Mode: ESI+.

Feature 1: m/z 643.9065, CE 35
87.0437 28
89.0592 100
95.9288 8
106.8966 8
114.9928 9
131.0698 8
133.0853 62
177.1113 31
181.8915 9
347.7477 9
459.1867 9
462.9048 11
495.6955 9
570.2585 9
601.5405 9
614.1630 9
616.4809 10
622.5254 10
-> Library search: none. Formula: undetermined. The spectrum may be mixed. Observed at 4.7 min.

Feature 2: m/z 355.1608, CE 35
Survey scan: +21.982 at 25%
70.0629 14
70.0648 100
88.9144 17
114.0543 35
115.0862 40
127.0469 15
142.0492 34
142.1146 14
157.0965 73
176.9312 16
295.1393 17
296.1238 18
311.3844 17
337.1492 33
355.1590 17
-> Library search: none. Formula candidates: C15H23N4O6+, score 0.34. Mass differences fit H2O to 337.1492, C2H4O2 to 295.1393. Observed at 4.8 min.

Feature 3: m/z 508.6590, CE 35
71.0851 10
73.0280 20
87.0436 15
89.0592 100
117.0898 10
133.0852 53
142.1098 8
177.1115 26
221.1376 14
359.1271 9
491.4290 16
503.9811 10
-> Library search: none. Formula: undetermined. The spectrum may be mixed. Observed at 4.8 min.

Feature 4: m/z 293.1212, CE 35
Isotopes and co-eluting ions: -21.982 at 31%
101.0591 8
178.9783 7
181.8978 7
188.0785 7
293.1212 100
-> Ion formula probably C11H18N4NaO4+. Confidence 0.62. Observed at 4.8 min.
Peaks:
  293.1212 = C11H18N4NaO4+ (precursor)
  188.0785 = C8H11N3NaO+ loss of C3H7NO3
  101.0591 = C5H9O2+ loss of C6H9N4NaO2
Candidates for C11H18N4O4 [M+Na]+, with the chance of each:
  Morinidazole (R enantiomer), Cc1ncc([N+](=O)[O-])n1CC(O)CN1CCOCC1: 10%
  none of these: 90%

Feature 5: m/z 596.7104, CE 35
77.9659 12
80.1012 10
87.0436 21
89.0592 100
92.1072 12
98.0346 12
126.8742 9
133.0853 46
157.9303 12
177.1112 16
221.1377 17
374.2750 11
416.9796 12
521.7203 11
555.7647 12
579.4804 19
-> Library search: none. Formula: undetermined. The spectrum may be mixed. Observed at 4.8 min.

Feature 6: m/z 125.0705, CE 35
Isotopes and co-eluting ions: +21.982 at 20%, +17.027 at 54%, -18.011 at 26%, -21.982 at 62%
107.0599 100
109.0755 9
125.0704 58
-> Ion C6H9N2O+, likely [M+H]+ of C6H8N2O; structure open. Confidence 0.87. Observed at 4.8 min.
Peaks:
  125.0704 = C6H9N2O+ (precursor)
  107.0599 = C6H7N2+ loss of H2O

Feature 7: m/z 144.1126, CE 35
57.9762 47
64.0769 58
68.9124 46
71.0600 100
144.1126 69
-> Ion formula probably C6H14N3O+. Observed at 4.8 min.

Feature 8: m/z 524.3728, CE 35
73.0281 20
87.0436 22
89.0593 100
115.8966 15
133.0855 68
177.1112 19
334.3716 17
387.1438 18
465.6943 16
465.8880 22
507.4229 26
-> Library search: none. Formula: undetermined. The spectrum may be mixed. Observed at 4.8 min.

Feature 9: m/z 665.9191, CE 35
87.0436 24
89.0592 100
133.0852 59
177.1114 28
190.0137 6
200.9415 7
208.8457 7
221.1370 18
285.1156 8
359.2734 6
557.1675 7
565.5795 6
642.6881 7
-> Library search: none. Formula: undetermined. The spectrum may be mixed. Observed at 4.8 min.

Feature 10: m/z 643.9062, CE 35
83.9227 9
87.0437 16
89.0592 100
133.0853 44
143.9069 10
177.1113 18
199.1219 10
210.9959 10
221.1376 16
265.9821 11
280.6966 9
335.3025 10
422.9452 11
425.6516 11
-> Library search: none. Formula: undetermined. The spectrum may be mixed. Observed at 4.8 min.

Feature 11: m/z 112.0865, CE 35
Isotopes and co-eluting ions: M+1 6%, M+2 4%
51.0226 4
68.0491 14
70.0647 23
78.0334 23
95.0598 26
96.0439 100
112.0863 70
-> Ion C5H10N3+, likely [M+H]+ of C5H9N3; structure open. Observed at 4.8 min.

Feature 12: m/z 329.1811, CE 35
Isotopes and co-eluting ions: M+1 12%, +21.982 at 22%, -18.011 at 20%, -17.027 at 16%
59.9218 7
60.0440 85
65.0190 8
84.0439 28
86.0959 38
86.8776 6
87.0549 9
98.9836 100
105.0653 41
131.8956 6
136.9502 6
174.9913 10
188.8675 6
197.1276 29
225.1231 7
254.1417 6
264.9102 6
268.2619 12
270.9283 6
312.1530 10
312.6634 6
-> Ion C14H25N4O5+, likely [M+H]+ of C14H24N4O5; structure open. Confidence 0.93. Observed at 4.8 min.
Peaks:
  312.1530 = C14H22N3O5+ loss of NH3
  225.1231 = C11H17N2O3+ loss of C3H8N2O2
  197.1276 = C10H17N2O2+ loss of C4H8N2O3
  105.0653 = C3H9N2O2+
  87.0549 = C3H7N2O+
  86.0959 = C5H12N+
  84.0439 = C4H6NO+
  60.0440 = C2H6NO+
Candidates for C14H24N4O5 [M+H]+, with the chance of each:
  CC(C)CC(NC(=O)C1CCC(=O)N1)C(=O)NC(CO)C(N)=O (in silico): 15%
  none of these: 85%

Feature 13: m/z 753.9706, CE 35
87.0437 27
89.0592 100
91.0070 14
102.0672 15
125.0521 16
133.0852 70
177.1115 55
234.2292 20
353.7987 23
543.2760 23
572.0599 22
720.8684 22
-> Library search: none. Formula: undetermined. The spectrum may be mixed. Observed at 4.8 min.

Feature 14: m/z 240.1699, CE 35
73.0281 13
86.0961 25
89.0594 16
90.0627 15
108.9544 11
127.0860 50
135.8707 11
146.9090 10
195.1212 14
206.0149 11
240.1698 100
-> Ion formula probably C12H22N3O2+. Confidence 0.68. Observed at 4.8 min.
Peaks:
  240.1698 = C12H22N3O2+ (precursor)
  127.0860 = C6H11N2O+ loss of C6H11NO
  86.0961 = C5H12N+ loss of C7H10N2O2
  73.0281 = C3H5O2+ loss of C9H17N3

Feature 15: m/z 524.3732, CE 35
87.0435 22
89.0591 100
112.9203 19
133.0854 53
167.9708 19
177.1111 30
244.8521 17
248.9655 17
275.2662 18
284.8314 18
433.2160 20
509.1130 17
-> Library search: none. Formula: undetermined. The spectrum may be mixed. Observed at 4.9 min.

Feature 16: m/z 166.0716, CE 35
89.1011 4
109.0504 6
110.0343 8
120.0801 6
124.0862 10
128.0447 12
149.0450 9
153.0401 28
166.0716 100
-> Ion C6H8N5O+, likely [M+H]+ of C6H7N5O; structure open. Observed at 4.9 min.

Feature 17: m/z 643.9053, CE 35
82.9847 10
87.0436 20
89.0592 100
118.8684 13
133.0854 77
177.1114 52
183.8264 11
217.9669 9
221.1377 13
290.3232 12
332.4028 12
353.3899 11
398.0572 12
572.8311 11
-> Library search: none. Formula: undetermined. The spectrum may be mixed. Observed at 4.9 min.

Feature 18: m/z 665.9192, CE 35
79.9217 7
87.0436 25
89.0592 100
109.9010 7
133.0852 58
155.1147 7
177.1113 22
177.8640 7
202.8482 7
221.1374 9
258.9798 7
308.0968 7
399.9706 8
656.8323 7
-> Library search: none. Formula: undetermined. The spectrum may be mixed. Observed at 4.9 min.

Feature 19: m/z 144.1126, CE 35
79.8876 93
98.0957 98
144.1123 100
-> Ion formula probably C6H14N3O+. This scan alone may not settle the call. The spectrum may be mixed. Observed at 4.9 min.

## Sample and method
Organism: Homo sapiens
Mass spectrometer: Obitrap ID-X Tribrid
Study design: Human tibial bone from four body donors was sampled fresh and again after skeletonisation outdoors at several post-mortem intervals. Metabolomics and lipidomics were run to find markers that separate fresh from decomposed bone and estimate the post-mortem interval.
Method: HILIC, positive ESI, metabolomics
Time: 219 days post-mortem
Material: tibial bone
Decomposition stage: Skeletonised
Clinical group: deceased body donor
Dataset: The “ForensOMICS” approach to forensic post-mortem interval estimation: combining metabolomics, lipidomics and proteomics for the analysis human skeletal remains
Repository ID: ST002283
